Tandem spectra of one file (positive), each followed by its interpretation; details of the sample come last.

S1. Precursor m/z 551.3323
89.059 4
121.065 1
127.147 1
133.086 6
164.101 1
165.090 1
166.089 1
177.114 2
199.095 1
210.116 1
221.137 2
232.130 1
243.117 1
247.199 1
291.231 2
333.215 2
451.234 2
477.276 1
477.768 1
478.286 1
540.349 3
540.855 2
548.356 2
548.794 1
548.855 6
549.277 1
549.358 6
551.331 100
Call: Low-mass fragments fit 133.086 C6H13O3+, 121.065 C8H9O+, 89.059 C4H9O2+. Formula: undetermined. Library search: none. It comes off at 372 s.

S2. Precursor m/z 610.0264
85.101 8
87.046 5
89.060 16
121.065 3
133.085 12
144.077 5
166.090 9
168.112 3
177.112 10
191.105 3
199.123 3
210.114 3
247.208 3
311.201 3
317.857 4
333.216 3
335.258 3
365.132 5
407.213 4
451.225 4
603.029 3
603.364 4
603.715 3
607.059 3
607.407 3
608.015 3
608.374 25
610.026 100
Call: Low-mass fragments fit 121.065 C8H9O+, 89.060 C4H9O2+, 85.101 C6H13+. Formula: undetermined. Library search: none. It comes off at 364 s.

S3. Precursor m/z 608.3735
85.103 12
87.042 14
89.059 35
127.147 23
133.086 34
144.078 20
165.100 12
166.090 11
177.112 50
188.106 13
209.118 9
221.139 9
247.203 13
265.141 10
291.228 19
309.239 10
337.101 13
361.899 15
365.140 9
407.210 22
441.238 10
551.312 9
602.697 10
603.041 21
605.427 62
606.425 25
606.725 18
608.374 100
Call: Low-mass fragments fit 133.086 C6H13O3+, 89.059 C4H9O2+. Formula: undetermined. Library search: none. It comes off at 365 s.

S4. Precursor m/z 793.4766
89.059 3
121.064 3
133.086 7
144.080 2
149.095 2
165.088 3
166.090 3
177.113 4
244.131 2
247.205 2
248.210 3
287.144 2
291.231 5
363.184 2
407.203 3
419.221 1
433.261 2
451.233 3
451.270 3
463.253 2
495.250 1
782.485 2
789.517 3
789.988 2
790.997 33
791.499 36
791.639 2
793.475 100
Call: Low-mass fragments fit 133.086 C6H13O3+, 89.059 C4H9O2+. Formula: undetermined. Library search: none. It comes off at 367 s.

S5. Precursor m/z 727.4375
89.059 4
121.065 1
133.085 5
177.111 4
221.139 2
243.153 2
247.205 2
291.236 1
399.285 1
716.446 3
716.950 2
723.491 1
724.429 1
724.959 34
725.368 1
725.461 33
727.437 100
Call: Low-mass fragments fit 133.085 C6H13O3+, 89.059 C4H9O2+. Formula: undetermined. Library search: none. It comes off at 368 s.

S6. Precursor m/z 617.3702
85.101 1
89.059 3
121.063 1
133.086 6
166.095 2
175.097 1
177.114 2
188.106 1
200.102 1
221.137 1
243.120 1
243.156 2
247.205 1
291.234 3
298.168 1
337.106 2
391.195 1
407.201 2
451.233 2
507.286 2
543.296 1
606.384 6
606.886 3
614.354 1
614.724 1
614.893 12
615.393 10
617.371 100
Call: Low-mass fragments fit 133.086 C6H13O3+, 85.101 C6H13+. Formula: undetermined. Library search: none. It comes off at 371 s.

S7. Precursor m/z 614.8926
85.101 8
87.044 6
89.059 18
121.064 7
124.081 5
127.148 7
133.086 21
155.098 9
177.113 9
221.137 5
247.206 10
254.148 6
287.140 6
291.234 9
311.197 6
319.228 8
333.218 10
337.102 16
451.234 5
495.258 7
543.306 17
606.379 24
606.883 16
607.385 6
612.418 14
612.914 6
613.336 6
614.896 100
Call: Low-mass fragments fit 133.086 C6H13O3+, 127.148 C9H19+, 89.059 C4H9O2+, 87.044 C4H7O2+, 85.101 C6H13+. Formula: undetermined. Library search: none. It comes off at 371 s.

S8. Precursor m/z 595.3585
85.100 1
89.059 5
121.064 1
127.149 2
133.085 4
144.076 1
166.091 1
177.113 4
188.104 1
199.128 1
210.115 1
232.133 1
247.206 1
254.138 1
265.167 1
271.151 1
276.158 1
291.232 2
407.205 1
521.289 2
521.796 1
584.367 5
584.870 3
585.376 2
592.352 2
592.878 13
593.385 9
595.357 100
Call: Low-mass fragments fit 144.076 C5H10N3O2+, 121.064 C8H9O+, 89.059 C4H9O2+, 85.100 C6H13+. Formula: undetermined. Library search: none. It comes off at 371 s.

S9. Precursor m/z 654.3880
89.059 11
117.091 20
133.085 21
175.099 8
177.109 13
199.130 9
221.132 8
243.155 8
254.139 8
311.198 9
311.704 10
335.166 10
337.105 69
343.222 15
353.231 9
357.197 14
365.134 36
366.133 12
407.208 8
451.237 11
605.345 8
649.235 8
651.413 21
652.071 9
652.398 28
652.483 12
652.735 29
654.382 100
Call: Low-mass fragments fit 117.091 C6H13O2+, 89.059 C4H9O2+. Formula: undetermined. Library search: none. It comes off at 363 s.

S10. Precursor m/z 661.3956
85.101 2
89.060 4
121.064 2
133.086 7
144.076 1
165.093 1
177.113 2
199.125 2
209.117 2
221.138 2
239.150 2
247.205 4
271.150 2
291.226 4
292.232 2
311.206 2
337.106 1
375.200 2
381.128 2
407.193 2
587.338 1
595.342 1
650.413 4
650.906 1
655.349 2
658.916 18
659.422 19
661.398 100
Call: Low-mass fragments fit 144.076 C5H10N3O2+, 133.086 C6H13O3+, 89.060 C4H9O2+, 85.101 C6H13+. Formula: undetermined. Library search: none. It comes off at 371 s.

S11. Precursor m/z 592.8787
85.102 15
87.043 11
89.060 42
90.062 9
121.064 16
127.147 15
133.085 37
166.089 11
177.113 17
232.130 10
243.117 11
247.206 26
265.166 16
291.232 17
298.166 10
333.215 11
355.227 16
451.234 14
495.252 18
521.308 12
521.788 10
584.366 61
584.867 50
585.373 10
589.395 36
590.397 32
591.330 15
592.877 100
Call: Low-mass fragments fit 133.085 C6H13O3+, 89.060 C4H9O2+, 85.102 C6H13+. Formula: undetermined. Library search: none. It comes off at 372 s.

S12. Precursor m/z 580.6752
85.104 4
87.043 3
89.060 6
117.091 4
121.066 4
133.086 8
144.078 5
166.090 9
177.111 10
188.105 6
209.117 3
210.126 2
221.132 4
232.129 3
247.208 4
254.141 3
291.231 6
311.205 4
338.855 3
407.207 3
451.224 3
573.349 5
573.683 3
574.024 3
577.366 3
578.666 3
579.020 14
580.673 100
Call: Low-mass fragments fit 133.086 C6H13O3+, 117.091 C6H13O2+, 89.060 C4H9O2+. Formula: undetermined. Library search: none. It comes off at 365 s.

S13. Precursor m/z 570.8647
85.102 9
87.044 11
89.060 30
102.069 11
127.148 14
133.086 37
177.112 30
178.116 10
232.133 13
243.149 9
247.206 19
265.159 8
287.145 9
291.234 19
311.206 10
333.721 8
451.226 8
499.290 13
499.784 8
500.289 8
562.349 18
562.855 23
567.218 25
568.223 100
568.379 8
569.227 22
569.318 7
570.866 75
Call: Low-mass fragments fit 133.086 C6H13O3+, 127.148 C9H19+, 87.044 C4H7O2+. Formula: undetermined. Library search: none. It comes off at 372 s.

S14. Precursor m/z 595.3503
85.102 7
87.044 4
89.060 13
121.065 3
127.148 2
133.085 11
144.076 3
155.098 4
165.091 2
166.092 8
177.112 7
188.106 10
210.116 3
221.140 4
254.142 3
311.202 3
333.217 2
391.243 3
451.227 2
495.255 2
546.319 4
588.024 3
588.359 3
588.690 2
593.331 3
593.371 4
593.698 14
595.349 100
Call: Low-mass fragments fit 165.091 C10H13O2+, 127.148 C9H19+, 121.065 C8H9O+, 89.060 C4H9O2+, 87.044 C4H7O2+, 85.102 C6H13+. Formula: undetermined. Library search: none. It comes off at 365 s.

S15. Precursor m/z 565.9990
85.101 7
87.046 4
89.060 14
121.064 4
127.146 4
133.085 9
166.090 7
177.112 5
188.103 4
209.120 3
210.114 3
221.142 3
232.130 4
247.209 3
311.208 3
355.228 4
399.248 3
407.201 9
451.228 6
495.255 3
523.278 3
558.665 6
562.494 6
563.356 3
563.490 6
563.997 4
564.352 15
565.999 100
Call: Low-mass fragments fit 89.060 C4H9O2+, 85.101 C6H13+. Formula: undetermined. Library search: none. It comes off at 366 s.

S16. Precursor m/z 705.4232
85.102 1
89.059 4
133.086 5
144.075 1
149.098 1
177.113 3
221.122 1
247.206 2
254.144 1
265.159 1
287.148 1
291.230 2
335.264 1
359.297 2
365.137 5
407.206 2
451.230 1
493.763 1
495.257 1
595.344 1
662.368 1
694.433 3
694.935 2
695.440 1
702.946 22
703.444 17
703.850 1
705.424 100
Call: Low-mass fragments fit 133.086 C6H13O3+, 89.059 C4H9O2+. Formula: undetermined. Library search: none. It comes off at 369 s.

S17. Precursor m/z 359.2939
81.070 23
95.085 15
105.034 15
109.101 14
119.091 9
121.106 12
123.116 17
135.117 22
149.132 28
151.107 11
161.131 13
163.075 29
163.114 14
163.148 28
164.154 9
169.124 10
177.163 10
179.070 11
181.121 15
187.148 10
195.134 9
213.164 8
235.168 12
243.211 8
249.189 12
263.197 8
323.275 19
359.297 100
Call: Candidate ion formulas, none certain: C24H39O2+ (54% of fragment height). Under C24H39O2+: main product ions: 243.211 C18H27+, 235.168 C15H23O2+, 213.164 C16H21+, 187.148 C14H19+, 177.163 C13H21+, 163.148 C12H19+, 163.075 C10H11O2+, 149.132 C11H17+, 135.117 C10H15+, 123.116 C9H15+, 109.101 C8H13+, 95.085 C7H11+, 81.070 C6H9+. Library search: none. It comes off at 370 s.

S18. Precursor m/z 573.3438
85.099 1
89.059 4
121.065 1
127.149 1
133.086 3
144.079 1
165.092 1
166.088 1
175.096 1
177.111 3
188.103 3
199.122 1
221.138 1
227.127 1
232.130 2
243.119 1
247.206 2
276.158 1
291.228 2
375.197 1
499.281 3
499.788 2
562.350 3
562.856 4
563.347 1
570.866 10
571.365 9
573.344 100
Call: Low-mass fragments fit 133.086 C6H13O3+, 89.059 C4H9O2+. Formula: undetermined. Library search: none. It comes off at 372 s.

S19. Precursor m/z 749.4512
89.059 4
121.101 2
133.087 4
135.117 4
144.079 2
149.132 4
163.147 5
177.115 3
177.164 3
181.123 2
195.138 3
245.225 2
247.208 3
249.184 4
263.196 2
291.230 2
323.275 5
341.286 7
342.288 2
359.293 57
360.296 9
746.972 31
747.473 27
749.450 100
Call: Low-mass fragments fit 163.147 C12H19+, 149.132 C11H17+, 135.117 C10H15+. Formula: undetermined. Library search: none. It comes off at 368 s.

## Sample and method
Species: Homo sapiens
MS platform: maXis
Preparation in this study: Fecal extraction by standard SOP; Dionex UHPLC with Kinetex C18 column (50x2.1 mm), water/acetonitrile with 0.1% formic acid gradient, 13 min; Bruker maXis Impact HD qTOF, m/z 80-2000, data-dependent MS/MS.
Material: feces
Dataset: Danone fermentation study
Repository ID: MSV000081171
